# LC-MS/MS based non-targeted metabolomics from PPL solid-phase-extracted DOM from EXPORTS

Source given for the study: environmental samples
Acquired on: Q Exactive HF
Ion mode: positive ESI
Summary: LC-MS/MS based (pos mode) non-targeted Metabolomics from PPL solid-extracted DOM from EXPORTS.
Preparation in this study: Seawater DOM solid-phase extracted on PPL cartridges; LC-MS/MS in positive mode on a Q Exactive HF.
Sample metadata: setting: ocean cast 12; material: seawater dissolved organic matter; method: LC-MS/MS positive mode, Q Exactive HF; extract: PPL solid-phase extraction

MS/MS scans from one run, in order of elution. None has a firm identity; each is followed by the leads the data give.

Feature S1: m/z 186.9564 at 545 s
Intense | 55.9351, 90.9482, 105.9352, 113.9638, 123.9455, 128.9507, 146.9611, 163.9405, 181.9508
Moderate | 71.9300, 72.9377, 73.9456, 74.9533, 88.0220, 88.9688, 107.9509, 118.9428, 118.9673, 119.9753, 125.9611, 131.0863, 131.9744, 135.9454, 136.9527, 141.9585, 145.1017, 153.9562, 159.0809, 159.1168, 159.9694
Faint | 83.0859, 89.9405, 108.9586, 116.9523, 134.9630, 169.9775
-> Likely inorganic or metal-containing ion.

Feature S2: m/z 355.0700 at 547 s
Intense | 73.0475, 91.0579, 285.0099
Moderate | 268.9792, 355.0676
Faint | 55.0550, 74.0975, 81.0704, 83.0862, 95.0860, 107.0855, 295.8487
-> Likely siloxane background ion.

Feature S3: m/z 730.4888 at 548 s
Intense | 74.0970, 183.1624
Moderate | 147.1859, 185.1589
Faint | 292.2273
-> Formula candidates: C42H68NO9+, score 0.55. The first would be C42H67NO9 as [M+H]+. If C42H68NO9+: assigned ions: 292.2273 C18H30NO2+, 74.0970 C4H12N+.

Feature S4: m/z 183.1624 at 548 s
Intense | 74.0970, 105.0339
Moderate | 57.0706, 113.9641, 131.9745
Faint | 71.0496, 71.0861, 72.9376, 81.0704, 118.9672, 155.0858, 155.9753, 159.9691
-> Small ions: 74.0970 C4H12N+.

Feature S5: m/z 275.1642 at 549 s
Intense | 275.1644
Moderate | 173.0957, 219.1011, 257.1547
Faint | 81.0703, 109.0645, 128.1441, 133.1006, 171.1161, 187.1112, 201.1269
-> Tentative composition C17H23O3+.

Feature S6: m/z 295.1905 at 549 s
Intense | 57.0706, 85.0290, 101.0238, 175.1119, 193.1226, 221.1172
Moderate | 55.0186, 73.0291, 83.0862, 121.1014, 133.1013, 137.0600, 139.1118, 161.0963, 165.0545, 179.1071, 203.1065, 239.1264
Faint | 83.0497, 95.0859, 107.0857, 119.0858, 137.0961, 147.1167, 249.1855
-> C17H27O4+; most likely C17H26O4 as [M+H]+. No structure assigned.
Peaks:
- m/z 55.0186 C3H3O+
- m/z 57.0706 C4H9+
- m/z 73.0291 C3H5O2+
- m/z 83.0497 C5H7O+
- m/z 83.0862 C6H11+
- m/z 85.0290 C4H5O2+
- m/z 95.0859 C7H11+
- m/z 101.0238 C4H5O3+
- m/z 107.0857 C8H11+
- m/z 119.0858 C9H11+
- m/z 121.1014 C9H13+
- m/z 133.1013 C10H13+
- m/z 137.0600 C8H9O2+
- m/z 137.0961 C9H13O+
- m/z 139.1118 C9H15O+
- m/z 147.1167 C11H15+
- m/z 161.0963 C11H13O+
- m/z 165.0545 C9H9O3+
- m/z 175.1119 C12H15O+
- m/z 179.1071 C11H15O2+
- m/z 193.1226 C12H17O2+
- m/z 221.1172 C13H17O3+ (loss of C4H10O)
- m/z 249.1855 C16H25O2+ (loss of CH2O2)

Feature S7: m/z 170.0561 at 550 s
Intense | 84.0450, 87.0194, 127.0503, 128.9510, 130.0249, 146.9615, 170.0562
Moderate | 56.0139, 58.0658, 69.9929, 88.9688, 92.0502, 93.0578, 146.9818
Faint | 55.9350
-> Tentative composition C6H8N3O3+.
Peaks:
- m/z 56.0139 C2H2NO+
- m/z 58.0658 C3H8N+
- m/z 69.9929 C2NO2+
- m/z 84.0450 C4H6NO+ (loss of C2H2N2O2)
- m/z 87.0194 C2H3N2O2+ (loss of C4H5NO)
- m/z 127.0503 C5H7N2O2+ (loss of HNCO)
- m/z 130.0249 C3H4N3O3+ (loss of C3H4)
- m/z 170.0562 C6H8N3O3+ (precursor)

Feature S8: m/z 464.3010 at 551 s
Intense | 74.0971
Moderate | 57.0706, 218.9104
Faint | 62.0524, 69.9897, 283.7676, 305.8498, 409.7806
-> Tentative composition C26H42NO6+. A better scan would help confirm this.
Peaks:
- m/z 57.0706 C4H9+
- m/z 74.0971 C4H12N+
Structure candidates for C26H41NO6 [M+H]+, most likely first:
- CC(CC(=O)NC(CO)C(=O)O)C1CCC2C3C(O)CC4CC(=O)CCC4(C)C3CCC12C (in silico) (10%)
- other (90%)

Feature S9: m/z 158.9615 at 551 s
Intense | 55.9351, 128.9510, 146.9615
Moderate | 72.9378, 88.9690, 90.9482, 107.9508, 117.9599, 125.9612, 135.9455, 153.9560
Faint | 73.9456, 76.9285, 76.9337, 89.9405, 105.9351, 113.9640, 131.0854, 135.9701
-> Likely inorganic or metal-containing ion.

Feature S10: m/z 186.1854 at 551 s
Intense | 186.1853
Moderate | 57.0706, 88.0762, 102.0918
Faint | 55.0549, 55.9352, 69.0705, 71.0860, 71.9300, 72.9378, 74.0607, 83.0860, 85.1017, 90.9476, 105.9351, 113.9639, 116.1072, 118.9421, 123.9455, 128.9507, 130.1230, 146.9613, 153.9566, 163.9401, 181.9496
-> Likely undecanamide, CCCCCCCCCCC(N)=O or a close isomer (C11H23NO, [M+H]+).
Peaks:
- m/z 55.0549 C4H7+
- m/z 57.0706 C4H9+
- m/z 69.0705 C5H9+
- m/z 71.0860 C5H11+
- m/z 74.0607 C3H8NO+
- m/z 83.0860 C6H11+
- m/z 85.1017 C6H13+
- m/z 88.0762 C4H10NO+ (loss of C7H14)
- m/z 102.0918 C5H12NO+ (loss of C6H12)
- m/z 116.1072 C6H14NO+ (loss of C5H10)
- m/z 130.1230 C7H16NO+ (loss of C4H8)
- m/z 186.1853 C11H24NO+ (precursor)
Structure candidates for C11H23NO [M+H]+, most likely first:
- undecanamide, CCCCCCCCCCC(N)=O (72%)
- other (28%)

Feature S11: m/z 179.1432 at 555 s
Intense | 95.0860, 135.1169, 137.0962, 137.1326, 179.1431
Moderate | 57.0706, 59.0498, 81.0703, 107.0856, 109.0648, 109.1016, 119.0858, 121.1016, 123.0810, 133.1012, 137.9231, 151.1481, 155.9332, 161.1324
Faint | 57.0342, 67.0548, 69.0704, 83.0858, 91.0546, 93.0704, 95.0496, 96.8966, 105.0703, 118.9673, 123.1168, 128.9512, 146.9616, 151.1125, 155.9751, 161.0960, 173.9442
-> C12H19O+; most likely C12H18O as [M+H]+. No structure assigned.
Peaks:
- m/z 57.0342 C3H5O+
- m/z 57.0706 C4H9+
- m/z 59.0498 C3H7O+
- m/z 67.0548 C5H7+
- m/z 69.0704 C5H9+
- m/z 81.0703 C6H9+ (loss of C6H10O)
- m/z 83.0858 C6H11+ (loss of C6H8O)
- m/z 91.0546 C7H7+ (loss of C5H12O)
- m/z 93.0704 C7H9+ (loss of C5H10O)
- m/z 95.0496 C6H7O+ (loss of C6H12)
- m/z 95.0860 C7H11+ (loss of C5H8O)
- m/z 105.0703 C8H9+ (loss of C4H10O)
- m/z 107.0856 C8H11+ (loss of C4H8O)
- m/z 109.0648 C7H9O+ (loss of C5H10)
- m/z 109.1016 C8H13+ (loss of C4H6O)
- m/z 119.0858 C9H11+ (loss of C3H8O)
- m/z 121.1016 C9H13+ (loss of C3H6O)
- m/z 123.0810 C8H11O+ (loss of C4H8)
- m/z 123.1168 C9H15+ (loss of C3H4O)
- m/z 133.1012 C10H13+ (loss of C2H6O)
- m/z 135.1169 C10H15+ (loss of C2H4O)
- m/z 137.0962 C9H13O+ (loss of C3H6)
- m/z 137.1326 C10H17+ (loss of C2H2O)
- m/z 151.1125 C10H15O+ (loss of C2H4)
- m/z 151.1481 C11H19+ (loss of CO)
- m/z 161.1324 C12H17+ (loss of H2O)
- m/z 179.1431 C12H19O+ (precursor)

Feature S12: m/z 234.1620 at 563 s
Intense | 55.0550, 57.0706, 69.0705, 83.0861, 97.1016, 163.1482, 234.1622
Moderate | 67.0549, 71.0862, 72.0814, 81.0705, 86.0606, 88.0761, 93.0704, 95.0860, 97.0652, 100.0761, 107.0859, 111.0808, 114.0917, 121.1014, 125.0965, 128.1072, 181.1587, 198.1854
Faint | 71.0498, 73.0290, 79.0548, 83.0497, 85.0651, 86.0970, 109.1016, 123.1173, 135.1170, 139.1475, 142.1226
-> Tentative composition C12H25ClNO+.
Peaks:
- m/z 55.0550 C4H7+
- m/z 57.0706 C4H9+
- m/z 67.0549 C5H7+
- m/z 69.0705 C5H9+
- m/z 71.0498 C4H7O+
- m/z 71.0862 C5H11+
- m/z 72.0814 C4H10N+
- m/z 79.0548 C6H7+
- m/z 81.0705 C6H9+
- m/z 83.0497 C5H7O+
- m/z 83.0861 C6H11+
- m/z 85.0651 C5H9O+
- m/z 86.0606 C4H8NO+
- m/z 86.0970 C5H12N+
- m/z 88.0761 C4H10NO+
- m/z 93.0704 C7H9+
- m/z 95.0860 C7H11+
- m/z 97.0652 C6H9O+
- m/z 97.1016 C7H13+
- m/z 100.0761 C5H10NO+
- m/z 107.0859 C8H11+
- m/z 109.1016 C8H13+
- m/z 111.0808 C7H11O+
- m/z 114.0917 C6H12NO+
- m/z 121.1014 C9H13+
- m/z 123.1173 C9H15+
- m/z 125.0965 C8H13O+
- m/z 128.1072 C7H14NO+
- m/z 142.1226 C8H16NO+ (loss of C4H9Cl)
- m/z 198.1854 C12H24NO+ (loss of HCl)
- m/z 234.1622 C12H25ClNO+ (precursor)
Structure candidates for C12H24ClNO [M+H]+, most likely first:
- 12-chlorododecanamide, NC(=O)CCCCCCCCCCCCl (37%)
- other (63%)

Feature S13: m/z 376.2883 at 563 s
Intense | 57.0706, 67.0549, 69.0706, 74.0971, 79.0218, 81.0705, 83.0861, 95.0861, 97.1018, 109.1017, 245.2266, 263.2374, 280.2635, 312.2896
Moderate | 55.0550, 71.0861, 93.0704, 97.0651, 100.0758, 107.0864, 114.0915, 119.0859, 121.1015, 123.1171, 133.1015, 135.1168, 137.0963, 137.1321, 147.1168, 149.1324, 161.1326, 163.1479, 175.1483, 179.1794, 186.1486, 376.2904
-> Small ions: 161.1326 C12H17+, 137.0963 C9H13O+, 135.1168 C10H15+, 133.1015 C10H13+, 123.1171 C9H15+, 121.1015 C9H13+, 119.0859 C9H11+, 114.0915 C6H12NO+, 109.1017 C8H13+, 100.0758 C5H10NO+, 97.1018 C7H13+, 97.0651 C6H9O+, 95.0861 C7H11+, 93.0704 C7H9+, 83.0861 C6H11+, 81.0705 C6H9+, 74.0971 C4H12N+, 71.0861 C5H11+, 69.0706 C5H9+.

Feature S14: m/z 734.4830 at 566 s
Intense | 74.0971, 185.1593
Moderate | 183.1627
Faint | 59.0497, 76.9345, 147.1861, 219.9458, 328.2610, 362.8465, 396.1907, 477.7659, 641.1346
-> Small ions: 74.0971 C4H12N+, 59.0497 C3H7O+.

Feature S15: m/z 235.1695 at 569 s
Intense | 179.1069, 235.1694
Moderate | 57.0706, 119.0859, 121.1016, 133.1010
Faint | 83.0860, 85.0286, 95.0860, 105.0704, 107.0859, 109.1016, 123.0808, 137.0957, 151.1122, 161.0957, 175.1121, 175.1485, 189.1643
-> C15H23O2+; most likely C15H22O2 as [M+H]+. No structure assigned.
Peaks:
- m/z 57.0706 C4H9+
- m/z 83.0860 C6H11+
- m/z 85.0286 C4H5O2+
- m/z 95.0860 C7H11+
- m/z 105.0704 C8H9+
- m/z 107.0859 C8H11+
- m/z 109.1016 C8H13+
- m/z 119.0859 C9H11+
- m/z 121.1016 C9H13+
- m/z 123.0808 C8H11O+
- m/z 133.1010 C10H13+
- m/z 137.0957 C9H13O+ (loss of C6H10O)
- m/z 151.1122 C10H15O+ (loss of C5H8O)
- m/z 161.0957 C11H13O+ (loss of C4H10O)
- m/z 175.1121 C12H15O+ (loss of C3H8O)
- m/z 175.1485 C13H19+ (loss of C2H4O2)
- m/z 179.1069 C11H15O2+ (loss of C4H8)
- m/z 189.1643 C14H21+ (loss of CH2O2)
- m/z 235.1694 C15H23O2+ (precursor)

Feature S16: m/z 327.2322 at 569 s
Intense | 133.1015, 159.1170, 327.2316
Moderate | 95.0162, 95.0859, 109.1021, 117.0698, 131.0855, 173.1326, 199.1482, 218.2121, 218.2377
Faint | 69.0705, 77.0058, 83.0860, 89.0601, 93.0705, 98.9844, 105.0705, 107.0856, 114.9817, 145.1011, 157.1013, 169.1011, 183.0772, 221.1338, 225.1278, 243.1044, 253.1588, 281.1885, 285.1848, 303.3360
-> C22H31O2+; most likely C22H30O2 as [M+H]+. No structure assigned.
Peaks:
- m/z 69.0705 C5H9+
- m/z 83.0860 C6H11+
- m/z 93.0705 C7H9+
- m/z 95.0859 C7H11+
- m/z 105.0705 C8H9+
- m/z 107.0856 C8H11+
- m/z 109.1021 C8H13+
- m/z 117.0698 C9H9+
- m/z 131.0855 C10H11+
- m/z 133.1015 C10H13+
- m/z 145.1011 C11H13+
- m/z 157.1013 C12H13+
- m/z 159.1170 C12H15+
- m/z 169.1011 C13H13+
- m/z 173.1326 C13H17+
- m/z 199.1482 C15H19+
- m/z 225.1278 C16H17O+
- m/z 253.1588 C18H21O+ (loss of C4H10O)
- m/z 327.2316 C22H31O2+ (precursor)
Structure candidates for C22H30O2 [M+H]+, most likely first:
- CC(C)c1ccc2c(c1)CCC1C(C)(C=CC(=O)O)CCCC21C (32%)
- C=Cc1cc2c(cc1C(C)C)CCC1C(C)(C(=O)O)CCCC21C (17%)
- other (51%)
